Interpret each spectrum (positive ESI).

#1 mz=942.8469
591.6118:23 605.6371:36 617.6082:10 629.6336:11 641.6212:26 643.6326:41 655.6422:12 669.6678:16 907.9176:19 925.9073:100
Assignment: Ion formula probably C60H112NO6+. Retention 28.7 min.

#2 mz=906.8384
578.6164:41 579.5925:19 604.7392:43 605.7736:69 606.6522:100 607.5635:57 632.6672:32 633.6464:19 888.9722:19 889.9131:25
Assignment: Ion formula probably C57H110NO6+. What was isolated is the M+2 isotope of that ion. Retention 28.8 min.

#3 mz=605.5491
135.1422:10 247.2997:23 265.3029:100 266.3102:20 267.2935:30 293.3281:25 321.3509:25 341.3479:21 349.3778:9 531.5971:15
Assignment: Ion formula probably C39H73O4+. Retention 28.8 min.

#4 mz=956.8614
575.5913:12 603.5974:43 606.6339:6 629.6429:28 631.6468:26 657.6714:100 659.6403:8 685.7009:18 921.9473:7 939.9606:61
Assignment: Ion formula probably C61H114NO6+. A better scan would help confirm this. Retention 28.8 min.

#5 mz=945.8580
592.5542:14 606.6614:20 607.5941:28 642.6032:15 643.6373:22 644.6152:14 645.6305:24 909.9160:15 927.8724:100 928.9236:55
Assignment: Ion formula probably C59H113N2O6+. Another ion of the same compound would help confirm this. Retention 28.8 min.

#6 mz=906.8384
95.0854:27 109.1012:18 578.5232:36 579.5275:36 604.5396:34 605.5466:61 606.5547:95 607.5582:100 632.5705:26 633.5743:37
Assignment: Ion formula probably C57H110NO6+. What was isolated is the M+2 isotope of that ion. Retention 28.8 min.

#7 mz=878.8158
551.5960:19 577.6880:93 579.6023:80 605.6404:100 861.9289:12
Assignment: Ion formula probably C55H108NO6+. A better scan would help confirm this. Retention 28.8 min.

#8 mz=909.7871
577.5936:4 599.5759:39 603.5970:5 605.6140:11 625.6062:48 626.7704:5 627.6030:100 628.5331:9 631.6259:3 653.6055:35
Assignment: Likely formula C57H106O6 ([M+Na]+, ion C57H106NaO6+). Class: Glycerolipids. A better scan would help confirm this. (p = 0.89). Retention 28.8 min.
Peak assignments: m/z 627.6030 C41H80NaO2+

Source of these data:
Organism: Homo sapiens
MS platform: LTQ Orbitrap Velos
Method: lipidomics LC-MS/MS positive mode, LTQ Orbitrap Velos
Treatment: Ebola virus infection
Time: 48 h
Material: hepatocarcinoma cell line cells
Extract: chloroform/methanol lipid phase (MPLEx)
Title: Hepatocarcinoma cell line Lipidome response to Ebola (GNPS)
